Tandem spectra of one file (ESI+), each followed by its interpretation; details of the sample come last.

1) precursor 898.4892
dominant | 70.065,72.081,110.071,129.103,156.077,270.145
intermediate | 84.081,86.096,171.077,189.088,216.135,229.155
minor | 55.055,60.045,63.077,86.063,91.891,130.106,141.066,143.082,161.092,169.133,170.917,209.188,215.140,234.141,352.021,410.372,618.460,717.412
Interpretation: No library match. No confident formula. By mass alone: 171.077 C7H11N2O3+, 161.092 C6H13N2O3+, 156.077 C6H10N3O2+, 143.082 C6H11N2O2+, 141.066 C6H9N2O2+, 129.103 C6H13N2O+, 110.071 C5H8N3+, 86.096 C5H12N+, 84.081 C5H10N+, 72.081 C4H10N+, 70.065 C4H8N+. RT = 2.4 min

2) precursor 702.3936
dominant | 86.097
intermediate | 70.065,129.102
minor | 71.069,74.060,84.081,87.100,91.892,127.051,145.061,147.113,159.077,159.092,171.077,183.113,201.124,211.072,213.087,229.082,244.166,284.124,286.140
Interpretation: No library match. No confident formula. By mass alone: 159.092 C10H11N2+, 129.102 C6H13N2O+, 127.051 C5H7N2O2+, 86.097 C5H12N+, 84.081 C5H10N+, 70.065 C4H8N+. RT = 2.5 min

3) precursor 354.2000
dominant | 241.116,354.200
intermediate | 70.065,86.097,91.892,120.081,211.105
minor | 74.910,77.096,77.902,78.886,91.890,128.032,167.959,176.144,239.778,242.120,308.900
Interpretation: Tentative composition C15H29N3NaO5+. RT = 2.5 min.
Peak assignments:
70.065 = C4H8N+
86.097 = C5H12N+
120.081 = C8H10N+
128.032 = C3H7NNaO3+
176.144 = C12H18N+
211.105 = C8H16N2NaO3+
241.116 = C9H18N2NaO4+
354.200 = C15H29N3NaO5+ precursor

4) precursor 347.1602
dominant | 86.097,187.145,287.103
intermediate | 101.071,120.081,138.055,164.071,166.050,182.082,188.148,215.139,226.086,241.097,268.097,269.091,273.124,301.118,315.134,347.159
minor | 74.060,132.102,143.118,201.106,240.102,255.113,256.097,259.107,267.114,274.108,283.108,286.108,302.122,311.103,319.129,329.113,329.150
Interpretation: Tentative composition C18H23N2O5+. RT = 2.6 min.
Peak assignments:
74.060 = C3H8NO+
86.097 = C5H12N+
101.071 = C4H9N2O+
120.081 = C8H10N+
132.102 = C6H14NO2+
138.055 = C7H8NO2+
143.118 = C7H15N2O+
164.071 = C9H10NO2+
166.050 = C8H8NO3+
182.082 = C9H12NO3+
215.139 = C10H19N2O3+
226.086 = C14H12NO2+
240.102 = C15H14NO2+
241.097 = C14H13N2O2+
255.113 = C15H15N2O2+ (loss of C3H8O3)
256.097 = C15H14NO3+ (loss of C3H9NO2)
259.107 = C14H15N2O3+ (loss of C4H8O2)
267.114 = C16H15N2O2+ (loss of C2H8O3)
268.097 = C16H14NO3+ (loss of C2H9NO2)
273.124 = C15H17N2O3+ (loss of C3H6O2)
274.108 = C15H16NO4+ (loss of C3H7NO)
283.108 = C16H15N2O3+ (loss of C2H8O2)
286.108 = C16H16NO4+ (loss of C2H7NO)
287.103 = C15H15N2O4+ (loss of C3H8O)
301.118 = C16H17N2O4+ (loss of C2H6O)
315.134 = C17H19N2O4+ (loss of CH4O)
319.129 = C16H19N2O5+ (loss of C2H4)
329.150 = C18H21N2O4+ (loss of H2O)
347.159 = C18H23N2O5+ precursor

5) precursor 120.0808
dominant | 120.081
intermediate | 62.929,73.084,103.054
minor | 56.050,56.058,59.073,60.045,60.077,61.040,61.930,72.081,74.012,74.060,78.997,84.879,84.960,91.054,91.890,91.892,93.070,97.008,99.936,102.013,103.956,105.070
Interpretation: Tentative composition C8H10N+. Possibly formed in the source. RT = 2.6 min

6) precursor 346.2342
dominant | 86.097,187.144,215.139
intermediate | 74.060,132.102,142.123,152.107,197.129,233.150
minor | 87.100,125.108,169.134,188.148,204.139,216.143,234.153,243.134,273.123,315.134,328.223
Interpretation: [M+H]+ of C16H31N3O5; a weak lead is Thr-Leu-Ile, CCC(C)C(NC(=O)C(CC(C)C)NC(=O)C(N)C(C)O)C(=O)O or something close to it. RT = 2.6 min.
Structure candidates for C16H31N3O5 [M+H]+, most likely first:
13% Thr-Ile-Ile, CCC(C)C(NC(=O)C(NC(=O)C(N)C(C)O)C(C)CC)C(=O)O
7% Thr-Ile-Leu, CCC(C)C(NC(=O)C(N)C(C)O)C(=O)NC(CC(C)C)C(=O)O
5% Thr-Leu-Ile, CCC(C)C(NC(=O)C(CC(C)C)NC(=O)C(N)C(C)O)C(=O)O
75% none of these
Peak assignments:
74.060 = C3H8NO+
86.097 = C5H12N+
125.108 = C7H13N2+
132.102 = C6H14NO2+
142.123 = C8H16NO+
152.107 = C9H14NO+
169.134 = C9H17N2O+
187.144 = C9H19N2O2+
197.129 = C10H17N2O2+
204.139 = C13H18NO+
215.139 = C10H19N2O3+
233.150 = C10H21N2O4+
243.134 = C11H19N2O4+
328.223 = C16H30N3O4+ (loss of H2O)

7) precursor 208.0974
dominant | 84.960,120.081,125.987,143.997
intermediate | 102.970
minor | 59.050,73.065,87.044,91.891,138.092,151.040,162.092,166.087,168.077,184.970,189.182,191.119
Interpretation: [M+H]+ of C11H13NO3, probably N-acetylphenylalanine, CC(=O)NC(Cc1ccccc1)C(=O)O. Some main peaks are unassigned, so the spectrum may be mixed. RT = 2.7 min

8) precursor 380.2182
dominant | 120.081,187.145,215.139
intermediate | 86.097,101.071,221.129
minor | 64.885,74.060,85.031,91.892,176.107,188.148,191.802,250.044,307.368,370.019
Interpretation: Likely formula C19H29N3O5 ([M+H]+, ion C19H30N3O5+). Class: Polypeptides. RT = 2.8 min.
Structure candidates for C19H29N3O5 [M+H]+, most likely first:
16% Thr-Phe-Ile, CCC(C)C(NC(=O)C(Cc1ccccc1)NC(=O)C(N)C(C)O)C(=O)O
5% Thr-Phe-Leu, CC(C)CC(NC(=O)C(Cc1ccccc1)NC(=O)C(N)C(C)O)C(=O)O
79% none of these
Peak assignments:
74.060 = C3H8NO+
86.097 = C5H12N+
101.071 = C4H9N2O+
120.081 = C8H10N+
176.107 = C11H14NO+
187.145 = C9H19N2O2+
215.139 = C10H19N2O3+
221.129 = C12H17N2O2+

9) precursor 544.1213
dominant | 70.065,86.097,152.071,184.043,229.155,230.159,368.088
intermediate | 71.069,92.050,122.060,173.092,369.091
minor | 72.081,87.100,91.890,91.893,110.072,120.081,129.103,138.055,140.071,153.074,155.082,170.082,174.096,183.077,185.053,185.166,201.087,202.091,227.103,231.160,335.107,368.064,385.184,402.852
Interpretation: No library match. No confident formula. By mass alone: 173.092 C7H13N2O3+, 170.082 C8H12NO3+, 152.071 C8H10NO2+, 140.071 C7H10NO2+, 122.060 C7H8NO+, 120.081 C8H10N+, 92.050 C6H6N+, 86.097 C5H12N+, 72.081 C4H10N+, 70.065 C4H8N+. RT = 2.8 min

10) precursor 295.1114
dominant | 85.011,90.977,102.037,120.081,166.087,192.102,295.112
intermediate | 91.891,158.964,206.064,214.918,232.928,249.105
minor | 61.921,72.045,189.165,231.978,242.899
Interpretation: Likely formula C14H18N2O3S ([M+H]+, ion C14H19N2O3S+). RT = 3.0 min.
Structure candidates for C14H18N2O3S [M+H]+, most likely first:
20% CC1NC(C(=O)NC(Cc2ccccc2)C(=O)O)CS1
80% none of these
Peak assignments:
72.045 = C3H6NO+
85.011 = C4H5S+
102.037 = C4H8NS+
120.081 = C8H10N+
166.087 = C9H12NO2+
192.102 = C11H14NO2+
206.064 = C11H12NOS+ (loss of C3H7NO2)
295.112 = C14H19N2O3S+ precursor

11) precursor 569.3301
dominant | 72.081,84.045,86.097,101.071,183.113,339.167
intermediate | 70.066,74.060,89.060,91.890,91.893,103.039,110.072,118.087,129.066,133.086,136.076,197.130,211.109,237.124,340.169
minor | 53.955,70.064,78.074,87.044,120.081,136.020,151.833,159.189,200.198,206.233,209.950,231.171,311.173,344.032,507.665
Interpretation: Likely formula C26H44N6O8 ([M+H]+, ion C26H45N6O8+). RT = 3.0 min.
Structure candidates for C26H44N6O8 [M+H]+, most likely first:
7% CC(C)CC(NC(=O)C(CCC(N)=O)NC(=O)C(NC(=O)C1CCC(=O)N1)C(C)C)C(=O)NC(C(=O)O)C(C)C (in silico)
4% CCC(C)C(NC(=O)C(CCC(N)=O)NC(=O)C(NC(=O)C1CCC(=O)N1)C(C)C)C(=O)NC(C(=O)O)C(C)C (in silico)
89% none of these
Peak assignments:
70.066 = C4H8N+
72.081 = C4H10N+
74.060 = C3H8NO+
84.045 = C4H6NO+
86.097 = C5H12N+
87.044 = C4H7O2+
89.060 = C4H9O2+
101.071 = C4H9N2O+
103.039 = C4H7O3+
110.072 = C5H8N3+
118.087 = C5H12NO2+
120.081 = C8H10N+
129.066 = C5H9N2O2+
133.086 = C6H13O3+
136.076 = C8H10NO+
183.113 = C9H15N2O2+
197.130 = C10H17N2O2+
211.109 = C10H15N2O3+
231.171 = C11H23N2O3+
237.124 = C12H17N2O3+
311.173 = C14H23N4O4+
339.167 = C15H23N4O5+

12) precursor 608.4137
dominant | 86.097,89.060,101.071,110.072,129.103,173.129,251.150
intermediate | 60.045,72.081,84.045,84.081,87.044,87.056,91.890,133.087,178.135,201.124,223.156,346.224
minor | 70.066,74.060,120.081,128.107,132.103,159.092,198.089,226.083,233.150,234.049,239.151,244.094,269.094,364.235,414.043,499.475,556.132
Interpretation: Tentative composition C34H58NO8+. The call may need more than this one scan. RT = 3.1 min.
Peak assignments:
60.045 = C2H6NO+
70.066 = C4H8N+
72.081 = C4H10N+
74.060 = C3H8NO+
84.045 = C4H6NO+
84.081 = C5H10N+
86.097 = C5H12N+
87.044 = C4H7O2+
120.081 = C8H10N+
128.107 = C7H14NO+
132.103 = C6H14NO2+
178.135 = C12H18O+•
223.156 = C13H21NO2+•
251.150 = C11H23O6+

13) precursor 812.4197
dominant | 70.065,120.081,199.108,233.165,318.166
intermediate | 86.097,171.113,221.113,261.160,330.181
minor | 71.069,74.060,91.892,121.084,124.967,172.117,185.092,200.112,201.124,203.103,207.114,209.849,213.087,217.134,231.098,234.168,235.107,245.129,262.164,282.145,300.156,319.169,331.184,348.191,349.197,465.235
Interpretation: Likely formula C40H57N7O11 ([M+H]+, ion C40H58N7O11+). RT = 3.1 min.
Peak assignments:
70.065 = C4H8N+
86.097 = C5H12N+
120.081 = C8H10N+
171.113 = C8H15N2O2+
185.092 = C8H13N2O3+
199.108 = C9H15N2O3+
203.103 = C8H15N2O4+
207.114 = C11H15N2O2+
217.134 = C13H17N2O+
221.113 = C8H17N2O5+
233.165 = C14H21N2O+
245.129 = C14H17N2O2+
261.160 = C15H21N2O2+
282.145 = C13H20N3O4+
300.156 = C13H22N3O5+
318.166 = C13H24N3O6+
330.181 = C18H24N3O3+

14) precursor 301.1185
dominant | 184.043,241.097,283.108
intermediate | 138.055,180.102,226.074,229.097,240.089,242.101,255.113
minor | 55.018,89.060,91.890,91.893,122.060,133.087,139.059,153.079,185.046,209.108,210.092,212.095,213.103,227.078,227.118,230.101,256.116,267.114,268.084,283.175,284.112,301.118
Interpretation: Likely formula C16H16N2O4 ([M+H]+, ion C16H17N2O4+). RT = 3.2 min.
Structure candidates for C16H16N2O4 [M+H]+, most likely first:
15% C=CC1=C(C)C(=CC2=NC(=O)C(CCC(=O)O)=C2C)NC1=O
85% none of these
Peak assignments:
55.018 = C3H3O+
122.060 = C7H8NO+
138.055 = C7H8NO2+
180.102 = C10H14NO2+
213.103 = C13H13N2O+ (loss of C3H4O3)
226.074 = C13H10N2O2+•
227.118 = C14H15N2O+ (loss of C2H2O3)
229.097 = C13H13N2O2+ (loss of C3H4O2)
240.089 = C14H12N2O2+•
241.097 = C14H13N2O2+ (loss of C2H4O2)
255.113 = C15H15N2O2+ (loss of CH2O2)
283.108 = C16H15N2O3+ (loss of H2O)
301.118 = C16H17N2O4+ precursor

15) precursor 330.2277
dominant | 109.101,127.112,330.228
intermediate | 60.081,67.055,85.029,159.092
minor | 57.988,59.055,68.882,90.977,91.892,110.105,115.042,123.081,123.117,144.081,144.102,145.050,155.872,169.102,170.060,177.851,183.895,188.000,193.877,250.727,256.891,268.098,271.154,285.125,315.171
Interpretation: Likely formula C17H31NO5 ([M+H]+, ion C17H32NO5+). RT = 3.2 min.
Peak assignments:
60.081 = C3H10N+
67.055 = C5H7+
85.029 = C4H5O2+
109.101 = C8H13+
123.081 = C8H11O+
127.112 = C8H15O+
144.081 = C10H10N+
271.154 = C14H23O5+ (loss of C3H9N)
330.228 = C17H32NO5+ precursor

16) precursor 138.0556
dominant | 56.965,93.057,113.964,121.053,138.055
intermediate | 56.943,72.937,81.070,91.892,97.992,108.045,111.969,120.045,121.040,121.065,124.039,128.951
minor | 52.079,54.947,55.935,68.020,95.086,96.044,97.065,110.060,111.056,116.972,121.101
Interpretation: Tentative composition C7H8NO2+. RT = 3.3 min

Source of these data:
Source: Homo sapiens
Acquired on: Q Exactive
Study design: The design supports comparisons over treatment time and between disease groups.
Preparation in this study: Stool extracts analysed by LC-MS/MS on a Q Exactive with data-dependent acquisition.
Run details: material: feces; clinical group: Crohn's disease; time: week 1
Dataset: Untargeted Metabolomics Samples UCSD
Keywords: untargeted metabolomics, LCMS
